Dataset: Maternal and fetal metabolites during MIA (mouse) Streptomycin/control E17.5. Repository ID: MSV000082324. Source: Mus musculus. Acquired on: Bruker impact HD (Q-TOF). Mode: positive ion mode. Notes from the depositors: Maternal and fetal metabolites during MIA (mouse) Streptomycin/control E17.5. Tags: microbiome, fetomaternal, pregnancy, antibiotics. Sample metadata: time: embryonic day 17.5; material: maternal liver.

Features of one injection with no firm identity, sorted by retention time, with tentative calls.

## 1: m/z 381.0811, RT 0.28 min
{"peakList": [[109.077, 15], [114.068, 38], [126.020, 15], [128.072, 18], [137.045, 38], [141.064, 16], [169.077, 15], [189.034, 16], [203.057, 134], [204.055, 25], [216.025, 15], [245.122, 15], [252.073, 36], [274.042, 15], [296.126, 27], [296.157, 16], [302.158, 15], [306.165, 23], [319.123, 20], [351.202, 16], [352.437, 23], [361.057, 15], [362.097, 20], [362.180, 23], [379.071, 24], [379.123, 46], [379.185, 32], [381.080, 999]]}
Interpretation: Fragments with one fitting formula: 128.072 C6H10NO2+, 109.077 C6H9N2+.

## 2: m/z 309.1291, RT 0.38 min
{"peakList": [[76.038, 139], [84.045, 411, "C4H6NO+"], [127.039, 100, "C6H7O3+"], [130.050, 999, "C5H8NO3+"], [132.103, 225, "C6H14NO2+"], [142.050, 114, "C6H8NO3+"], [145.048, 243], [177.035, 130], [179.051, 333], [184.062, 116, "C8H10NO4+"], [208.061, 133, "C10H10NO4+"], [211.023, 106], [212.078, 106, "C6H14NO7+ (loss of C5H7NO)"], [225.087, 163, "C10H13N2O4+ (loss of CH8O4)"], [230.088, 84, "C6H16NO8+ (loss of C5H5N)"], [231.045, 236], [233.064, 92, "C9H13O7+ (loss of C2H8N2O)"], [235.020, 117], [238.051, 164], [273.110, 267, "C11H17N2O6+ (loss of 2 H2O)"], [274.090, 131], [276.078, 169], [291.118, 253, "C11H19N2O7+ (loss of H2O)"], [292.105, 410, "C11H18NO8+ (loss of NH3)"], [294.103, 505], [307.041, 130], [307.084, 387], [309.130, 347, "precursor"]]}
Interpretation: Tentative composition C11H21N2O8+. (p = 0.71)

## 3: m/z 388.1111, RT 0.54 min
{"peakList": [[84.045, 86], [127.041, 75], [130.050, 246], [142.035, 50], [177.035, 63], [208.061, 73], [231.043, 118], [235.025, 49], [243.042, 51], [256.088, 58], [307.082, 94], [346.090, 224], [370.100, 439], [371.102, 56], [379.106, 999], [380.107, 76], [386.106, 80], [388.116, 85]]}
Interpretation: Mass differences fit H2O to 370.100. Fragments with one fitting formula: 130.050 C5H8NO3+, 84.045 C4H6NO+.
